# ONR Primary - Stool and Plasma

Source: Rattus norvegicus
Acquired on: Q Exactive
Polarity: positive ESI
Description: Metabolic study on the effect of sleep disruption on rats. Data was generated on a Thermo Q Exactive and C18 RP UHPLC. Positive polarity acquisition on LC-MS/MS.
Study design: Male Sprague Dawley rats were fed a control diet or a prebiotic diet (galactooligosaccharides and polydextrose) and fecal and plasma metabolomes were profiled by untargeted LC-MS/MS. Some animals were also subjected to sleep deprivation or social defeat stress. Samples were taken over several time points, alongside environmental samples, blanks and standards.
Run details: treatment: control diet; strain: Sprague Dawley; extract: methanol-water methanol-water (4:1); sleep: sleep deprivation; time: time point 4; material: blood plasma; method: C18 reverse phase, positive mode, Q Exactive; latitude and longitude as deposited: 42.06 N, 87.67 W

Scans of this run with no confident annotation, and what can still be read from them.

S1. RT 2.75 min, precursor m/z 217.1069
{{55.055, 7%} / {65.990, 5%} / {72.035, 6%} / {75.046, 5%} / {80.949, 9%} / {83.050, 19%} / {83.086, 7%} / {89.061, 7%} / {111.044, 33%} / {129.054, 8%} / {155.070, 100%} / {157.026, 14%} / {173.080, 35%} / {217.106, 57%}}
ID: Fragments with one fitting formula: 155.070 C8H11O3+, 129.054 C6H9O3+, 111.044 C6H7O2+, 83.086 C6H11+.

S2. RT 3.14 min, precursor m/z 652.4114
{{50.051, 3%} / {87.045, 18%} [C4H7O2+] / {89.060, 100%} [C4H9O2+] / {100.032, 4%} / {131.070, 8%} [C6H11O3+] / {133.086, 55%} [C6H13O3+] / {144.850, 5%} / {177.113, 19%} [C8H17O4+] / {336.068, 5%} / {372.894, 5%} / {447.348, 6%}}
ID: Likely HO-PEG14-OH, OCCOCCOCCOCCOCCOCCOCCOCCOCCOCCOCCOCCOCCOCCO (C28H58O15, [M+NH4]+).
Candidates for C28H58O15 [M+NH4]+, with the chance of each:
  HO-PEG14-OH, OCCOCCOCCOCCOCCOCCOCCOCCOCCOCCOCCOCCOCCOCCO 85%
  not listed 15%

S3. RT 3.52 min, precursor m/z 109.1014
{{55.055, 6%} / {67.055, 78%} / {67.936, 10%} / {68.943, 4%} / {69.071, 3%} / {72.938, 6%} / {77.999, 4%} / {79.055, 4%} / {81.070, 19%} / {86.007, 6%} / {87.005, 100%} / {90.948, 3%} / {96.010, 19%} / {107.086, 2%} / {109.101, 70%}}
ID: Ion formula C8H13+; adduct and structure open.

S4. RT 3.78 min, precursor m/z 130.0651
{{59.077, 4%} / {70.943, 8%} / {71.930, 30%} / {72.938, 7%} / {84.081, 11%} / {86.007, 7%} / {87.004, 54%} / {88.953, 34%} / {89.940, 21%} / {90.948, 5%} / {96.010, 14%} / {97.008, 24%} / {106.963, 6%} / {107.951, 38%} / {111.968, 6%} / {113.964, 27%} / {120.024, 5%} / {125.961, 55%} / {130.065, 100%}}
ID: Ion formula probably C9H8N+. Possibly formed in the source. Much of the strong signal is not assigned to this ion.

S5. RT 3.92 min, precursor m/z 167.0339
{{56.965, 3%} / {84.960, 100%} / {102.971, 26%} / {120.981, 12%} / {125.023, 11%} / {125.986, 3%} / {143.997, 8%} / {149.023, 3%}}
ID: Likely inorganic or metal-containing ion.

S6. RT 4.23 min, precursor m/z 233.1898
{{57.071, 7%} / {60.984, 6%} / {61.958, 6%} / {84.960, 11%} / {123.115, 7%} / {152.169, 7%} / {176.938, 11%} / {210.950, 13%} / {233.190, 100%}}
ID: Ion formula C16H25O+; adduct and structure open. A better scan would help confirm this.

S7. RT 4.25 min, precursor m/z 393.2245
{{86.938, 7%} / {135.012, 9%} / {246.237, 7%} / {303.196, 11%} [C19H27O3+ loss of CH7NaO3] / {331.187, 15%} / {357.204, 54%} / {375.214, 100%} [C20H32NaO5+ loss of H2O] / {376.216, 10%} / {393.224, 31%} [precursor]}
ID: Tentatively TXB2, CCCCCC(O)C=CC1OC(O)CC(O)C1CC=CCCCC(=O)O (C20H34O6, [M+Na]+). Likely class: Fatty Acyls.
Candidates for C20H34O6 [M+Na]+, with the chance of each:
  TXB2, CCCCCC(O)C=CC1OC(O)CC(O)C1CC=CCCCC(=O)O 53%
  6-keto-PGF1a, CCCCCC(O)C=CC1C(O)CC(O)C1CC(=O)CCCCC(=O)O 8%
  not listed 39%

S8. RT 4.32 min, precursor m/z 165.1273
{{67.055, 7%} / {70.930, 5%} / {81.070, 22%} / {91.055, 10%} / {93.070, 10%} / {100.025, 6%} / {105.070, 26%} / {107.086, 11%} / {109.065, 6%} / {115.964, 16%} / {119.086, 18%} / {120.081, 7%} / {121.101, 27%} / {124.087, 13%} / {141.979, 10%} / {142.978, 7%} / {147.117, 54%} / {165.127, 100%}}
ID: Precursor loses H2O to 147.117, C2H6O to 119.086, C4H8 to 109.065. Tentative formulas, best first: C11H17O+ (score 0.96, explains 59%). The first would be C11H16O as [M+H]+. Under C11H17O+: assigned ions: 147.117 C11H15+, 121.101 C9H13+, 119.086 C9H11+, 109.065 C7H9O+, 107.086 C8H11+, 105.070 C8H9+, 93.070 C7H9+, 91.055 C7H7+, 81.070 C6H9+, 67.055 C5H7+.

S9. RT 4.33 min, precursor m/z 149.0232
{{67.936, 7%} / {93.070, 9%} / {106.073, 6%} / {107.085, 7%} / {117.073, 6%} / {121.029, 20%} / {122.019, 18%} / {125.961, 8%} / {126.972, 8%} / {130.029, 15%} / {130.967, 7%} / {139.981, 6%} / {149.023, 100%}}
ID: Ion formula probably C8H5O3+.

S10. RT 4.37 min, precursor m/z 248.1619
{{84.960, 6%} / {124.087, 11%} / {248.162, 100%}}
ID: Ion formula C13H23NNaO2+; adduct and structure open. Another ion of the same compound would help confirm this.

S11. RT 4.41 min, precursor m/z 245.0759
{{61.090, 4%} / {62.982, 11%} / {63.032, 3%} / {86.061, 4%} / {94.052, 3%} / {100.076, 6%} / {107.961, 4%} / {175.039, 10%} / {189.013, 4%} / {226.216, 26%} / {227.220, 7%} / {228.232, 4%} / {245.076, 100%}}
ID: Precursor loses C4H8 to 189.013. Fragments with one fitting formula: 100.076 C5H10NO+.

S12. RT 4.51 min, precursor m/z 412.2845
{{76.040, 52%} [C2H6NO2+] / {81.070, 12%} [C6H9+] / {95.086, 14%} [C7H11+] / {105.070, 12%} [C8H9+] / {107.086, 15%} [C8H11+] / {147.117, 12%} [C11H15+] / {157.102, 18%} [C12H13+] / {158.081, 26%} [C7H12NO3+] / {159.117, 16%} [C12H15+] / {183.116, 12%} [C14H15+] / {185.133, 13%} [C14H17+] / {199.148, 21%} [C15H19+] / {209.132, 48%} [C16H17+] / {211.149, 15%} [C16H19+] / {213.164, 27%} [C16H21+ loss of C10H17NO3] / {223.149, 12%} [C17H19+ loss of C9H19NO3] / {225.163, 12%} / {227.143, 28%} [C16H19O+ loss of C10H19NO2] / {227.179, 15%} [C17H23+ loss of C9H15NO3] / {319.242, 58%} [C24H31+ loss of C2H7NO3] / {337.253, 100%} [C24H33O+ loss of C2H5NO2] / {412.284, 74%} [precursor]}
ID: Likely formula C26H41NO5 ([M+H-2H2O]+, ion C26H38NO3+). Likely class: Steroids and steroid derivatives.

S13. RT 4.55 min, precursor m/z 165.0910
{{67.055, 5%} [C5H7+ loss of C5H6O2] / {69.071, 1%} / {79.055, 1%} [C6H7+ loss of C4H6O2] / {81.071, 3%} [C6H9+ loss of C4H4O2] / {91.054, 1%} [C7H7+ loss of C3H6O2] / {95.086, 2%} [C7H11+ loss of C3H2O2] / {107.061, 2%} / {109.101, 11%} [C8H13+ loss of C2O2] / {115.964, 4%} / {119.085, 6%} [C9H11+ loss of CH2O2] / {122.073, 2%} / {124.087, 2%} / {133.975, 2%} / {137.096, 31%} [C9H13O+ loss of CO] / {138.099, 2%} / {141.978, 2%} / {142.025, 2%} / {165.091, 100%} [precursor]}
ID: Likely formula C10H12O2 ([M+H]+, ion C10H13O2+).
Candidates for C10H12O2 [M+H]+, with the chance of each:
  Duroquinone, CC1=C(C)C(=O)C(C)=C(C)C1=O 36%
  not listed 64%

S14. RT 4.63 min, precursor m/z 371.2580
{{95.086, 12%} [C7H11+] / {104.139, 7%} / {105.071, 8%} [C8H9+] / {119.086, 7%} [C9H11+] / {121.102, 6%} [C9H13+] / {147.083, 7%} / {159.117, 8%} [C12H15+] / {169.101, 11%} [C13H13+] / {211.148, 11%} [C16H19+ loss of C8H16O3] / {227.144, 10%} [C16H19O+ loss of C8H16O2] / {311.201, 7%} [C21H27O2+ loss of C3H8O] / {312.162, 7%} / {317.227, 20%} [C24H29+ loss of 3 H2O] / {335.237, 69%} [C24H31O+ loss of 2 H2O] / {353.247, 100%} / {354.251, 11%} / {371.257, 72%} [precursor]}
ID: Ion formula C24H35O3+; adduct and structure open.

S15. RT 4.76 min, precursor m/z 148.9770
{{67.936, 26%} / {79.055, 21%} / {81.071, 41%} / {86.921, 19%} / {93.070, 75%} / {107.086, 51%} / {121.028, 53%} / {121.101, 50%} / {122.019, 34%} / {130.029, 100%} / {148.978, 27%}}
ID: Unknown.

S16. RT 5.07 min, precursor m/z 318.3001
{{88.076, 14%} [C4H10NO+] / {109.868, 6%} / {256.263, 42%} [C16H34NO+ loss of C2H6O2] / {267.253, 7%} / {318.300, 100%} [precursor]}
ID: Likely formula C18H39NO3 ([M+H]+, ion C18H40NO3+).

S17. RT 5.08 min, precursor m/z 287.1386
{{70.078, 4%} / {114.069, 6%} / {118.123, 12%} / {120.913, 4%} / {123.855, 5%} / {146.060, 49%} [C9H8NO+ loss of C7H11NO2] / {173.071, 28%} [C10H9N2O+ loss of C6H10O2] / {174.055, 19%} [C10H8NO2+ loss of C6H11NO] / {223.122, 15%} [C15H15N2+ loss of CH2O2 + H2O] / {240.911, 9%} / {241.133, 100%} [C15H17N2O+ loss of CH2O2] / {242.137, 8%} / {287.139, 28%} [precursor]}
ID: [M+H]+ of C16H18N2O3; a weak lead is 3-methyl-2-(quinoline-2-carbonylamino)pentanoic acid, CCC(C)C(NC(=O)c1ccc2ccccc2n1)C(=O)O or something close to it.
Candidates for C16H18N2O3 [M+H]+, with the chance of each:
  3-methyl-2-(quinoline-2-carbonylamino)pentanoic acid, CCC(C)C(NC(=O)c1ccc2ccccc2n1)C(=O)O 23%
  not listed 77%

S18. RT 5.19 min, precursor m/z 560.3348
{{60.082, 6%} [C3H10N+] / {86.097, 21%} [C5H12N+] / {104.107, 85%} [C5H14NO+] / {125.000, 4%} [C2H6O4P+] / {159.010, 3%} / {184.073, 100%} [C5H15NO4P+] / {542.324, 8%} [C28H49NO7P+ loss of H2O]}
ID: Likely formula C28H50NO8P ([M+H]+, ion C28H51NO8P+).

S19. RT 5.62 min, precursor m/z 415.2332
{{55.055, 13%} [C4H7+] / {67.055, 8%} [C5H7+] / {69.034, 7%} [C4H5O+] / {71.944, 5%} / {71.951, 4%} / {79.055, 7%} [C6H7+] / {83.086, 12%} [C6H11+] / {97.102, 67%} [C7H13+] / {107.086, 9%} [C8H11+] / {119.086, 100%} [C9H11+] / {125.096, 61%} [C8H13O+] / {161.015, 5%} / {179.164, 5%} / {189.112, 37%} [C9H17O4+] / {227.128, 35%} [C12H19O4+ loss of C9H16O4] / {336.064, 6%} / {415.235, 30%} [precursor]}
ID: Ion formula C21H35O8+; adduct and structure open. A better scan would help confirm this.

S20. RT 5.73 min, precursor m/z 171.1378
{{55.019, 5%} [C3H3O+ loss of C7H16O] / {72.045, 11%} / {73.029, 100%} [C3H5O2+ loss of C7H14] / {83.086, 9%} [C6H11+ loss of C4H8O2] / {88.953, 11%} / {89.071, 20%} / {89.940, 9%} / {100.112, 8%} / {106.964, 8%} / {125.961, 7%} / {130.966, 12%} / {148.968, 5%} / {148.977, 39%}}
ID: Probably FA 10:1, C10H18O2, as [M+H]+.

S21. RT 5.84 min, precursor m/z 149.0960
{{67.936, 4%} / {79.055, 3%} [C6H7+ loss of C4H6O] / {91.054, 3%} [C7H7+ loss of C3H6O] / {93.034, 2%} [C6H5O+ loss of C4H8] / {93.070, 12%} [C7H9+ loss of C3H4O] / {105.034, 6%} [C7H5O+ loss of C3H8] / {105.070, 6%} [C8H9+ loss of C2H4O] / {119.086, 1%} [C9H11+ loss of CH2O] / {121.029, 8%} / {121.101, 14%} [C9H13+ loss of CO] / {123.080, 2%} [C8H11O+ loss of C2H2] / {131.988, 1%} / {140.951, 2%} / {144.982, 2%} / {149.096, 100%} [precursor]}
ID: Likely formula C10H12O ([M+H]+, ion C10H13O+).
Candidates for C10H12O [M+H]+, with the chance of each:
  Mesitaldehyde, Cc1cc(C)c(C=O)c(C)c1 9%
  Cuminaldehyde, CC(C)c1ccc(C=O)cc1 3%
  2,4,5-trimethylbenzaldehyde, Cc1cc(C)c(C=O)cc1C 3%
  not listed 85%

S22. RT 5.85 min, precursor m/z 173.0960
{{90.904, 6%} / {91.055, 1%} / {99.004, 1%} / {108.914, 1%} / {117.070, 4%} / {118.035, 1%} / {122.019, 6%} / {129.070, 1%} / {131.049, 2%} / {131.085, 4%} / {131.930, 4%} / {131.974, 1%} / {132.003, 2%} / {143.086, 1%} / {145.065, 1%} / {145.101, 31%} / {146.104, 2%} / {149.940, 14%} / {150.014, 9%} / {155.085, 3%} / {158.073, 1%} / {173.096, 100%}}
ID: Ion formula C12H13O+; adduct and structure open.
